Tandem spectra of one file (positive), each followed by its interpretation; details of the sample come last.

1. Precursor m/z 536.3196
55.0547	9.3 = C4H7+
57.0340	4.0
57.0703	10.8 = C4H9+
73.0650	7.0 = C4H9O+
83.0856	4.5 = C6H11+
87.0441	6.1 = C4H7O2+
89.0597	100.0
93.0102	21.8
101.0961	18.3 = C6H13O+
117.0910	5.7 = C6H13O2+
133.0859	24.7
137.0363	17.6
145.1223	20.3 = C8H17O2+
177.1121	6.6
181.0625	16.5
189.1484	8.4 = C10H21O3+
225.0888	5.5
536.3127	14.7
What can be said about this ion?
Ion formula probably C29H46NO8+. A better scan would help confirm this. Confidence 0.59. RT 4.5 min.

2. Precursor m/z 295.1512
67.0546	3.9 = C5H7+
69.0701	3.7 = C5H9+
71.0494	19.3 = C4H7O+
81.0700	7.0 = C6H9+
83.0857	5.4 = C6H11+
84.0808	3.8
86.0964	4.1
93.0699	7.4 = C7H9+
95.0855	16.4 = C7H11+
107.0855	7.9 = C8H11+
109.1011	4.5 = C8H13+
135.1168	17.7 = C10H15+
153.1274	22.4 = C10H17O+
175.1098	6.7 = C10H16NaO+
235.1305	43.6 = C12H20NaO3+
273.1338	3.8
291.1381	12.8
295.1516	100.0 = precursor
Identity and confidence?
Ion C14H24NaO5+, likely [M+Na]+ of C14H24O5; structure open. A better scan would help confirm this. Confidence 0.84. RT 4.5 min.

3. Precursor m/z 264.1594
56.9652	20.4
69.0702	11.0 = C5H9+
71.0859	12.3 = C5H11+
81.0700	13.8 = C6H9+
93.0697	7.9 = C7H9+
95.0855	11.1 = C7H11+
107.0852	11.0 = C8H11+
120.0807	100.0 = C8H10N+
166.0863	70.0 = C9H12NO2+
199.0640	27.5
214.1121	10.9
217.0747	26.3
223.1164	26.0
224.1240	11.7
232.1215	18.2
243.1322	12.2
252.1371	9.1
264.1634	8.5
Which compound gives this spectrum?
[M+H]+ of C15H21NO3; best candidate, uncertain: Phe-C6:0, CCCCCC(=O)NC(Cc1ccccc1)C(=O)O. Class: Carboxylic acids and derivatives. Confidence 0.52. RT 4.5 min.
Ranked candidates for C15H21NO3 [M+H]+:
  52% Phe-C6:0, CCCCCC(=O)NC(Cc1ccccc1)C(=O)O
  6% 2-(4-methylpentanoylamino)-3-phenylpropanoic acid, CC(C)CCC(=O)NC(Cc1ccccc1)C(=O)O
  42% not listed

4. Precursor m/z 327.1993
55.0547	5.2 = C4H7+
67.0546	4.6 = C5H7+
69.0702	6.4 = C5H9+
81.0700	8.8 = C6H9+
83.0857	6.7 = C6H11+
86.0965	4.6
87.0440	4.8 = C4H7O2+
89.0597	100.0 = C4H9O2+
93.0699	4.8 = C7H9+
95.0856	6.0 = C7H11+
107.0491	5.4 = C7H7O+
109.1014	4.5 = C8H13+
133.0859	47.2
177.1121	7.7 = C8H17O4+
185.0265	7.5
282.2056	6.1
290.2110	4.8
308.2218	4.7
Annotation?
[M+H]+ of C14H30O8; best candidate, uncertain: heptaethylene glycol, OCCOCCOCCOCCOCCOCCOCCO. Confidence 0.68. RT 4.5 min.
Ranked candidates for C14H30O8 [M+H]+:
  68% heptaethylene glycol, OCCOCCOCCOCCOCCOCCOCCO
  32% not listed

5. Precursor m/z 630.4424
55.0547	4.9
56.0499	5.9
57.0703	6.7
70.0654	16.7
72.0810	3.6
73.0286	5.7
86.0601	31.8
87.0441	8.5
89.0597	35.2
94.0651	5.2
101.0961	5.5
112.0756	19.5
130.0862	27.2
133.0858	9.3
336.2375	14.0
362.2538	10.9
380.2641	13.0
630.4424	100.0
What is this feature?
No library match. Ranked ion formulas (unconfirmed): C30H64NO12+ (95% of fragment height). By mass alone: 130.0862 C6H12NO2+, 101.0961 C6H13O+, 94.0651 C6H8N+, 89.0597 C4H9O2+, 87.0441 C4H7O2+, 86.0601 C4H8NO+, 73.0286 C3H5O2+, 72.0810 C4H10N+, 70.0654 C4H8N+, 57.0703 C4H9+, 56.0499 C3H6N+, 55.0547 C4H7+. Commonly read as 89.0597 (polyethylene glycol unit), 70.0654 (proline immonium), though other structures fit. RT 4.5 min.

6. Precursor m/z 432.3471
57.0703	1.1
81.0701	1.1
84.0808	4.8 = C5H10N+
89.0597	5.0
95.0855	1.6
107.0854	1.0
112.0756	21.9 = C6H10NO+
124.1119	2.2
133.0858	2.6
140.1068	2.1
147.1169	1.1
161.1324	3.1
162.1272	2.1
255.2103	2.1
273.2210	3.4
414.3366	100.0 = C27H44NO2+
415.3398	11.6
432.3477	14.3 = precursor
Which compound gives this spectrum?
Tentatively CC1CNC2C(C)C3C(CC4C5CCC6CC(O)CCC6(C)C5CCC43C)OC2(O)C1 or a related isomer (C27H45NO3, [M+H]+). Class: Steroids and steroid derivatives. Confidence 0.51. RT 4.6 min.
Ranked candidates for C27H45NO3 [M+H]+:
  35% CC1CNC2C(C)C3C(CC4C5CCC6CC(O)CCC6(C)C5CCC43C)OC2(O)C1
  6% CC1CNC2(CC1O)OC1CC3C4CCC5CC(O)CCC5(C)C4CCC3(C)C1C2C
  3% Peimine, CC1CCC2N(C1)CC1C3CC4C(CC(O)C5CC(O)CCC54C)C3CCC1C2(C)O
  56% not listed

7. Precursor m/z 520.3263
73.0286	9.6 = C3H5O2+
84.0808	11.1 = C5H10N+
87.0440	9.0 = C4H7O2+
88.0393	12.7 = C3H6NO2+
89.0597	44.3
96.0443	6.2 = C5H6NO+
114.0549	10.2 = C5H8NO2+
130.0862	100.0 = C6H12NO2+
131.0901	7.1
132.0655	30.9 = C5H10NO3+
133.0859	23.8
147.1166	5.6 = C11H15+
177.1124	6.5
361.2527	5.6 = C26H33O+
388.2847	22.6 = C24H38NO3+
443.2793	11.4 = C27H39O5+
503.3028	5.7 = C29H43O7+
520.3248	50.0 = precursor
Annotation?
The ion is C29H46NO7+. Class: Steroids and steroid derivatives. A better scan would help confirm this. Confidence 0.93. RT 4.6 min.

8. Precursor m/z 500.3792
57.0340	6.4 = C3H5O+
59.0496	100.0 = C3H7O+
60.0529	1.3
70.0654	5.5
89.0597	3.6
99.0804	1.8
101.0961	1.6
112.0869	2.8
115.0753	3.5
117.0910	39.6 = C6H13O2+
133.0859	1.8
175.1329	13.8 = C9H19O3+
233.1746	4.4 = C12H25O4+
447.3468	2.5
483.3499	1.0
Identity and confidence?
Likely PPG (8), CC(O)COC(C)COC(C)COC(C)COC(C)COC(C)COC(C)COC(C)CO (C24H50O9, [M+NH4]+). Class: Organooxygen compounds. Confidence 0.72. RT 4.6 min.
Ranked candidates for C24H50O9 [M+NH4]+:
  72% PPG (8), CC(O)COC(C)COC(C)COC(C)COC(C)COC(C)COC(C)COC(C)CO
  6% CC(O)COC(C)COC(C)COC(C)COCC(C)OCC(C)OCC(C)OCC(C)O
  22% not listed

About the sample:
Species: Homo sapiens
Acquired on: Q Exactive
Study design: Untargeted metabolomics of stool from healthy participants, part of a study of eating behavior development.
Clinical group: healthy
Method: C18 RP-UHPLC, Q Exactive, positive mode
Material: stool
Extract: ethanol-water (9:1)
Title: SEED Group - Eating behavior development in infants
